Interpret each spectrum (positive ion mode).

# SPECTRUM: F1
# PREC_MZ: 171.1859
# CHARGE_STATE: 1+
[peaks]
Mz = 67.0546 | height = 34
Mz = 72.0811 | height = 108 | assignment = C4H10N+ (C6H13N lost)
Mz = 86.0966 | height = 53 | assignment = C5H12N+ (C5H11N lost)
Mz = 88.9528 | height = 113
Mz = 89.0711 | height = 36
Mz = 93.0700 | height = 30
Mz = 100.1122 | height = 1000 | assignment = C6H14N+ (C4H9N lost)
Mz = 101.1156 | height = 54
Mz = 109.1014 | height = 51
Mz = 111.0808 | height = 38
Mz = 113.1076 | height = 77 | assignment = C6H13N2+ (C4H10 lost)
Mz = 128.1438 | height = 43 | assignment = C8H18N+ (C2H5N lost)
Mz = 130.9667 | height = 72
Mz = 137.0966 | height = 31
Mz = 142.1468 | height = 317
Mz = 143.1502 | height = 31
Mz = 148.9773 | height = 112
Mz = 154.1229 | height = 64
Mz = 171.1858 | height = 101 | assignment = C10H23N2+ precursor
Call: Ion C10H23N2+, likely [M+H]+ of C10H22N2; structure open. Estimated probability 0.88. RT = 2.6 min.
Structure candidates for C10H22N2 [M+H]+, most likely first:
N,N,N',N'-tetraethylethene-1,2-diamine, CCN(C=CN(CC)CC)CC: 0.17
none of these: 0.83

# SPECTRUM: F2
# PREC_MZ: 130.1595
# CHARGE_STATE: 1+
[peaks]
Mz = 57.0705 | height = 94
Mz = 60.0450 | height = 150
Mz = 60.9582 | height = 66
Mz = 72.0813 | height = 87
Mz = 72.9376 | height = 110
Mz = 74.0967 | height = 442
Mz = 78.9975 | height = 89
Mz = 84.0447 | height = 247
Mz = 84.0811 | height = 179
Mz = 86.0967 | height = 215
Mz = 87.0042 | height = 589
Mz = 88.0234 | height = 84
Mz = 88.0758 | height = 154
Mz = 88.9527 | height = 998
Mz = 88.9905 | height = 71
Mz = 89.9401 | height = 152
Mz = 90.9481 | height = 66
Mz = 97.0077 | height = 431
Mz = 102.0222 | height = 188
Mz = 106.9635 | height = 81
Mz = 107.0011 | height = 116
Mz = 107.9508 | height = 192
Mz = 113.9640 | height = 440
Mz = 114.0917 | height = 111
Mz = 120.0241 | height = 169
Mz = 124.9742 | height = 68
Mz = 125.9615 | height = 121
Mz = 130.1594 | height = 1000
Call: Tentative composition C8H20N+. This scan alone may not settle the call. Much of the strong signal is not assigned to this ion. RT = 2.7 min

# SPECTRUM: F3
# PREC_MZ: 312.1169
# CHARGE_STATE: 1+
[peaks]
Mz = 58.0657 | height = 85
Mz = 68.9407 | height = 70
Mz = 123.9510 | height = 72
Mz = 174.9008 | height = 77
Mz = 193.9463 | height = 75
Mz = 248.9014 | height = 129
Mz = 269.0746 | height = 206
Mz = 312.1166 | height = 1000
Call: Composition C17H18N3OS+; not identified further. This scan alone may not settle the call. RT = 2.7 min

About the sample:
Organism or sample type: Homo sapiens
Acquired on: Q Exactive
Sample metadata: material: serum
Project: U19 T1000 Serum Untargeted Metabolomics
Keywords: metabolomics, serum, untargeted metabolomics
